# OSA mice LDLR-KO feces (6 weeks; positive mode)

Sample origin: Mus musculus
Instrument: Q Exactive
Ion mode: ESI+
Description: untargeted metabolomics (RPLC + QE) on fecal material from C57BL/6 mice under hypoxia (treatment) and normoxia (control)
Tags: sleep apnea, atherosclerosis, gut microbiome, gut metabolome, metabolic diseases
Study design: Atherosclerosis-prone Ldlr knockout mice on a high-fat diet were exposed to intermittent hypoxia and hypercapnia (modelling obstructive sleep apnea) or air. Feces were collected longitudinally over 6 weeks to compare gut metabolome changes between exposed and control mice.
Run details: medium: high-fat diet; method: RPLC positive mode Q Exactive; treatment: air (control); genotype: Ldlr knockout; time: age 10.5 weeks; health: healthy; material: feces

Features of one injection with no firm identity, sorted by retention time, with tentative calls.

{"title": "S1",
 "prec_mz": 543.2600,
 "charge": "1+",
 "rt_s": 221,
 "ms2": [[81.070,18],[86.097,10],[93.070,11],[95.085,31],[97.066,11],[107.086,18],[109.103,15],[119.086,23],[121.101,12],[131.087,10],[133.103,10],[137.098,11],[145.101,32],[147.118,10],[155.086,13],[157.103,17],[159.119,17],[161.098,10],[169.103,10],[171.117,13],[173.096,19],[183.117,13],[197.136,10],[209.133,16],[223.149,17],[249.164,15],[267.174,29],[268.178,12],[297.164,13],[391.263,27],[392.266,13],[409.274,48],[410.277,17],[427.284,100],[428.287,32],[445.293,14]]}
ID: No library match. Formula: undetermined. By mass alone: 171.117 C13H15+, 155.086 C12H11+, 145.101 C11H13+, 121.101 C9H13+, 119.086 C9H11+, 107.086 C8H11+, 97.066 C6H9O+, 95.085 C7H11+, 93.070 C7H9+, 86.097 C5H12N+, 81.070 C6H9+.

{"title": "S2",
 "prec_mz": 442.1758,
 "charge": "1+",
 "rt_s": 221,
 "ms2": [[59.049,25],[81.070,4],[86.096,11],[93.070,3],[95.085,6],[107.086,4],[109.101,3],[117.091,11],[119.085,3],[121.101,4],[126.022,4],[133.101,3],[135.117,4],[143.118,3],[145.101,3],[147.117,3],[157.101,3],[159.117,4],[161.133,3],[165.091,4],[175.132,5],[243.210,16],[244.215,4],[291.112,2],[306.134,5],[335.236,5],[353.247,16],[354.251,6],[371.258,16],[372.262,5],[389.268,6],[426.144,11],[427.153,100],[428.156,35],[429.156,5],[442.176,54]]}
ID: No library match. Formula: undetermined. By mass alone: 95.085 C7H11+, 86.096 C5H12N+, 59.049 C3H7O+.

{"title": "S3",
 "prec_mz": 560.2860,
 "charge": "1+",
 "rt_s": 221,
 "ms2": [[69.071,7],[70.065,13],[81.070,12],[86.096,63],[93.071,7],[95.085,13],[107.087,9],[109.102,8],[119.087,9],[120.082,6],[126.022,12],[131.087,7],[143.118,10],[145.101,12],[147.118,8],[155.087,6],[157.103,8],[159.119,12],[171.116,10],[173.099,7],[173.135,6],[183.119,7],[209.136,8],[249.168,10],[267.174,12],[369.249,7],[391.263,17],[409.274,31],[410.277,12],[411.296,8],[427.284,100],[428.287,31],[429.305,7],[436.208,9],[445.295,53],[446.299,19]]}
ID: Ion formula probably C27H46NO9S+. This ion alone may not settle the call.

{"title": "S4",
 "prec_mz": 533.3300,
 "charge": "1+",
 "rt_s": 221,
 "ms2": [[81.071,9,"C6H9+"],[85.028,17,"C4H5O2+"],[93.070,9,"C7H9+"],[95.086,13,"C7H11+"],[107.086,13,"C8H11+"],[109.102,10,"C8H13+"],[119.086,10,"C9H11+"],[121.101,15,"C9H13+"],[126.022,62,"C2H8NO3S+"],[126.091,12,"C7H12NO+"],[133.103,13],[135.117,11,"C10H15+"],[142.941,9],[145.101,10,"C11H13+"],[147.117,10,"C11H15+"],[157.101,8,"C12H13+"],[159.117,18,"C12H15+"],[199.149,12,"C15H19+"],[208.067,10,"C10H12N2OS+•"],[209.133,18],[213.164,15,"C16H21+"],[227.144,16,"C16H19O+"],[227.179,8,"C17H23+"],[319.241,23],[337.252,45],[338.255,11],[365.285,9,"C18H41N2O3S+ (loss of C8H8O4)"],[383.293,21,"C21H39N2O4+ (loss of C5H10O3S)"],[401.305,100],[402.309,20],[410.290,13,"C23H40NO5+ (loss of C3H9NO2S)"],[454.352,26,"C26H48NO5+ (loss of HNO2S)"],[462.267,93,"C26H40NO4S+ (loss of H9NO3)"],[463.272,26],[480.278,30,"C26H42NO5S+ (loss of 2 H2O + NH3)"],[481.281,12]]}
ID: Composition C26H49N2O7S+; not identified further.

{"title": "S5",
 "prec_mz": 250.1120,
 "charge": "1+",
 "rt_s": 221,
 "ms2": [[69.070,13,"C5H9+ (loss of C6H7N5S)"],[95.086,2],[134.046,4],[176.106,2],[182.050,100,"C6H8N5S+ (loss of C5H8)"],[183.053,8],[184.045,2],[194.050,16,"C7H8N5S+ (loss of C4H8)"],[204.138,32,"C11H16N4+•"],[205.142,6],[232.133,11],[233.134,2],[250.112,54,"C11H16N5S+ precursor"]]}
ID: [M+H]+ of C11H15N5S; best candidate, uncertain: N-(3-methylbut-2-enyl)-2-methylsulfanyl-7H-purin-6-amine, CSc1nc(NCC=C(C)C)c2[nH]cnc2n1. Likely class: Imidazopyrimidines.
Ranked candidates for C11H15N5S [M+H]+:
- N-(3-methylbut-2-enyl)-2-methylsulfanyl-7H-purin-6-amine, CSc1nc(NCC=C(C)C)c2[nH]cnc2n1 0.69
- none of these 0.31

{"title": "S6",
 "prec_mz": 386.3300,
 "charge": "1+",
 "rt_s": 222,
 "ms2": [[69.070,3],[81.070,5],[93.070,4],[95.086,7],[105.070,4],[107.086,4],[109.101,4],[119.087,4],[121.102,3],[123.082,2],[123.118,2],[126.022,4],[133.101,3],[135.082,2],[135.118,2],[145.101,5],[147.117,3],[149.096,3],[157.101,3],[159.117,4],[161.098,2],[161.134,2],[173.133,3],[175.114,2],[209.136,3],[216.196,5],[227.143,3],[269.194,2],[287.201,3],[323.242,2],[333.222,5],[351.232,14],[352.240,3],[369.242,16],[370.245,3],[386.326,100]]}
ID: Ion formula probably C22H44NO4+.

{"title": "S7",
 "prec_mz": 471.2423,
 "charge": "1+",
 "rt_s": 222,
 "ms2": [[81.070,18,"C6H9+"],[93.070,12,"C7H9+"],[95.085,22,"C7H11+"],[99.044,9,"C5H7O2+"],[101.060,8,"C5H9O2+"],[105.070,20,"C8H9+"],[107.086,21,"C8H11+"],[109.101,15,"C8H13+"],[119.086,17,"C9H11+"],[121.101,16,"C9H13+"],[131.086,12,"C10H11+"],[133.101,20,"C10H13+"],[135.117,14,"C10H15+"],[145.101,21,"C11H13+"],[147.117,28,"C11H15+"],[149.133,9,"C11H17+"],[157.101,9,"C12H13+"],[159.117,34,"C12H15+"],[161.132,19,"C12H17+"],[173.133,20,"C13H17+"],[175.148,12,"C13H19+"],[185.133,11,"C14H17+"],[187.148,11,"C14H19+"],[199.148,18,"C15H19+"],[207.138,10,"C13H19O2+"],[213.164,16,"C16H21+"],[227.179,12,"C17H23+"],[241.195,11,"C18H25+"],[301.154,28],[302.158,12],[319.242,14],[337.252,35],[338.255,11],[355.263,100],[356.266,30],[373.273,15,"C24H37O3+ (loss of H2O4S)"]]}
ID: Ion formula probably C24H39O7S+.

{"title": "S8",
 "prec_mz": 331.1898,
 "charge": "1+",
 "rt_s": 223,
 "ms2": [[81.070,14,"C6H9+"],[93.070,11,"C7H9+"],[95.086,15,"C7H11+"],[105.070,9,"C8H9+"],[107.086,13,"C8H11+"],[109.101,20,"C8H13+"],[119.086,11,"C9H11+"],[121.101,15,"C9H13+"],[126.022,21],[133.101,10,"C10H13+ (loss of C10H14O4)"],[135.117,14,"C10H15+ (loss of C10H12O4)"],[137.060,7,"C8H9O2+ (loss of C12H18O2)"],[145.065,15,"C10H9O+ (loss of C10H18O3)"],[145.101,9,"C11H13+ (loss of C9H14O4)"],[147.081,11,"C10H11O+ (loss of C10H16O3)"],[147.117,17,"C11H15+ (loss of C9H12O4)"],[149.133,7,"C11H17+ (loss of C9H10O4)"],[157.101,7,"C12H13+ (loss of C8H14O4)"],[159.117,11,"C12H15+ (loss of C8H12O4)"],[161.132,17,"C12H17+ (loss of C8H10O4)"],[163.075,20,"C10H11O2+ (loss of C10H16O2)"],[175.148,8,"C13H19+ (loss of C7H8O4)"],[177.091,7,"C11H13O2+ (loss of C9H14O2)"],[185.133,7,"C14H17+ (loss of C6H10O4)"],[193.123,7,"C12H17O2+ (loss of C8H10O2)"],[203.107,8,"C13H15O2+ (loss of C7H12O2)"],[231.138,7,"C15H19O2+ (loss of C5H8O2)"],[251.180,8,"C19H23+ (loss of CH4O4)"],[267.178,18],[269.189,11,"C19H25O+ (loss of CH2O3)"],[285.185,21,"C19H25O2+ (loss of CH2O2)"],[287.204,12],[313.183,13],[313.221,14],[315.195,10],[331.190,100,"C20H27O4+ precursor"]]}
ID: Composition C20H27O4+; not identified further.

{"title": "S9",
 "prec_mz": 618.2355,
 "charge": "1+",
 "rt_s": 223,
 "ms2": [[86.096,10,"C5H12N+"],[103.039,5,"C4H7O3+"],[120.082,4],[148.004,100],[149.009,3],[150.001,3],[199.184,3],[227.176,4],[337.253,5],[359.241,3],[377.253,3],[395.256,26],[396.261,7],[413.274,3],[484.249,20],[485.253,8],[502.260,19],[503.264,7],[520.271,32,"C26H43NNaO6S+ (loss of H2O4S)"],[521.275,11],[538.280,4]]}
ID: Tentatively 3-Sulfocholyltaurine, CC(CCC(=O)NCCS(=O)(=O)O)C1CCC2C3C(O)CC4CC(OS(=O)(=O)O)CCC4(C)C3CC(O)C12C or a related isomer (C26H45NO10S2, [M+Na]+).
Ranked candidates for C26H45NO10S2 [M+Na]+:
- 3-Sulfocholyltaurine, CC(CCC(=O)NCCS(=O)(=O)O)C1CCC2C3C(O)CC4CC(OS(=O)(=O)O)CCC4(C)C3CC(O)C12C 0.14
- CC(CCC(=O)NCCS(=O)(=O)O)C1CCC2C3C(OS(=O)(=O)O)CC4CC(O)CCC4(C)C3CC(O)C12C 0.09
- CC(CCC(=O)NCCS(=O)(=O)O)C1CCC2C3C(OS(=O)(=O)O)C(O)C4CC(O)CCC4(C)C3CCC12C 0.07
- none of these 0.70

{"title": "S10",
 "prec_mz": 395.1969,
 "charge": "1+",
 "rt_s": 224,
 "ms2": [[81.070,4],[95.085,3],[107.086,4,"C8H11+"],[109.101,3],[120.081,7,"C8H10N+"],[121.101,3],[124.076,15,"C7H10NO+"],[126.022,2],[159.117,2],[198.092,4,"C13H12NO+ (loss of C10H15NO3)"],[212.107,6,"C14H14NO+ (loss of C9H13NO3)"],[226.122,7,"C15H16NO+ (loss of C8H11NO3)"],[228.071,3],[254.118,2],[270.112,6,"C16H16NO3+ (loss of C7H11NO)"],[271.120,100,"C16H17NO3+•"],[272.127,78,"C16H18NO3+ (loss of C7H9NO)"],[273.130,12],[303.216,2],[336.169,3],[395.197,46,"C23H27N2O4+ precursor"]]}
ID: Ion formula probably C23H27N2O4+.

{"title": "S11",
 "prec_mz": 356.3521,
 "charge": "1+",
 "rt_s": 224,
 "ms2": [[55.055,1,"C4H7+"],[58.066,1,"C3H8N+"],[69.070,1,"C5H9+"],[81.070,1,"C6H9+"],[83.086,1,"C6H11+"],[95.085,1,"C7H11+"],[97.101,1,"C7H13+"],[159.117,1],[184.206,2,"C12H26N+ (loss of C10H20O2)"],[200.201,5,"C12H26NO+ (loss of C10H20O)"],[201.205,1],[202.217,4,"C12H28NO+ (loss of C10H18O)"],[356.352,100,"C22H46NO2+ precursor"]]}
ID: Ion formula probably C22H46NO2+.

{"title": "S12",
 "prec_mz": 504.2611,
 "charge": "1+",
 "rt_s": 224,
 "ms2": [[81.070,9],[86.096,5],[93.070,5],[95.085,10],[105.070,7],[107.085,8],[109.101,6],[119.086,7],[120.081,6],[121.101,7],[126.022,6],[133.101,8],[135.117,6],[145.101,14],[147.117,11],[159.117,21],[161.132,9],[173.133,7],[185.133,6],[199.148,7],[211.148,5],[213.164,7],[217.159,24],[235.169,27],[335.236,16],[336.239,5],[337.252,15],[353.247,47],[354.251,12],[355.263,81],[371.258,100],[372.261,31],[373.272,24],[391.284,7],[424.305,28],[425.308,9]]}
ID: Composition C24H42NO8S+; not identified further. A better scan would help confirm this.

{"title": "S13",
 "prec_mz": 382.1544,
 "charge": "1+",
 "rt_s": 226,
 "ms2": [[69.070,3],[95.085,3],[107.086,3],[109.101,3],[145.101,2],[147.117,3],[167.106,3],[182.050,66],[183.053,5],[193.122,3],[194.050,33],[195.053,3],[199.148,2],[250.112,100,"C11H16N5S+ (*n1cnc2c(NCC=C(C)C)nc(SC)nc21)"],[251.115,16],[252.107,3],[257.189,3],[273.184,3],[283.169,4],[285.185,3],[301.179,6],[303.195,3],[313.215,3],[319.189,3],[329.173,2],[331.189,3],[331.226,4],[347.185,5],[382.154,44,"C16H24N5O4S+ precursor"]]}
ID: Likely CSc1nc(NCC=C(C)C)c2ncn(C3OC(CO)C(O)C3O)c2n1 (C16H23N5O4S, [M+H]+).
Ranked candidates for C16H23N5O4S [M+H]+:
- CSc1nc(NCC=C(C)C)c2ncn(C3OC(CO)C(O)C3O)c2n1 0.73
- none of these 0.27

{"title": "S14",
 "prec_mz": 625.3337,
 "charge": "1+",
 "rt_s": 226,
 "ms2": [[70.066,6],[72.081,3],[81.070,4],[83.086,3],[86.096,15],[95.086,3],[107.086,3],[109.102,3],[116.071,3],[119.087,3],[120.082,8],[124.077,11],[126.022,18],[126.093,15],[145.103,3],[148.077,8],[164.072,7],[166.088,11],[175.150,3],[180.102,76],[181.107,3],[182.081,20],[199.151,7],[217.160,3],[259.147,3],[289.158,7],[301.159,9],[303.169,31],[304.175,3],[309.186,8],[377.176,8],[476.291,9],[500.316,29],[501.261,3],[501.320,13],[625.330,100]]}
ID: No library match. Formula: undetermined. By mass alone: 120.082 C8H10N+, 86.096 C5H12N+, 81.070 C6H9+, 70.066 C4H8N+. Commonly read as 86.096 (leucine or isoleucine immonium), though other structures fit.

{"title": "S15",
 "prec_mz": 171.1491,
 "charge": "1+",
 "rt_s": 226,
 "ms2": [[55.055,11,"C4H7+ (loss of C5H12N2O)"],[67.055,5,"C5H7+ (loss of C4H12N2O)"],[69.071,3],[72.045,55,"C3H6NO+ (loss of C6H13N)"],[83.086,20,"C6H11+ (loss of C3H8N2O)"],[86.097,3],[88.953,3],[89.071,91,"C3H9N2O+ (loss of C6H10)"],[89.940,2],[90.075,2],[97.102,3],[99.004,6],[107.086,2],[107.951,3],[109.102,12,"C8H13+ (loss of CH6N2O)"],[111.045,3],[111.081,3],[122.019,35],[125.097,3],[125.963,9],[130.959,2],[130.968,10],[131.087,3],[132.005,11],[143.087,3],[148.977,21],[150.014,64],[171.149,100,"C9H19N2O+ precursor"]]}
ID: [M+H]+ of C9H18N2O; best candidate, uncertain: 3-Cyclohexyl-1,1-dimethylurea, CN(C)C(=O)NC1CCCCC1.
Ranked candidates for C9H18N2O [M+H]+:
- 3-Cyclohexyl-1,1-dimethylurea, CN(C)C(=O)NC1CCCCC1 0.62
- none of these 0.38

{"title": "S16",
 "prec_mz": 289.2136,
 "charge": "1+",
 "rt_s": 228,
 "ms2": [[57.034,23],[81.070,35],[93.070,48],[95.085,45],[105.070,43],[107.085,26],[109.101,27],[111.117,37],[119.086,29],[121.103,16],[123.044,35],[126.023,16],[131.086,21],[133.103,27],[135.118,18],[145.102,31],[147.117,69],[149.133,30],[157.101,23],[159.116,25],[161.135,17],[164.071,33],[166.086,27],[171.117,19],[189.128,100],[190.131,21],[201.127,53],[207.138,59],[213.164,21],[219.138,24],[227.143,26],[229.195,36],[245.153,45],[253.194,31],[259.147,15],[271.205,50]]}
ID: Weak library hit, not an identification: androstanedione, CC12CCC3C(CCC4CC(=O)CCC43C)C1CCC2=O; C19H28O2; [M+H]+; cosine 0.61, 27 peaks. Formula: undetermined. Mass differences fit H2O to 271.205, 2 H2O to 253.194. By mass alone: 149.133 C11H17+, 111.117 C8H15+, 109.101 C8H13+, 107.085 C8H11+, 95.085 C7H11+, 93.070 C7H9+, 81.070 C6H9+, 57.034 C3H5O+.
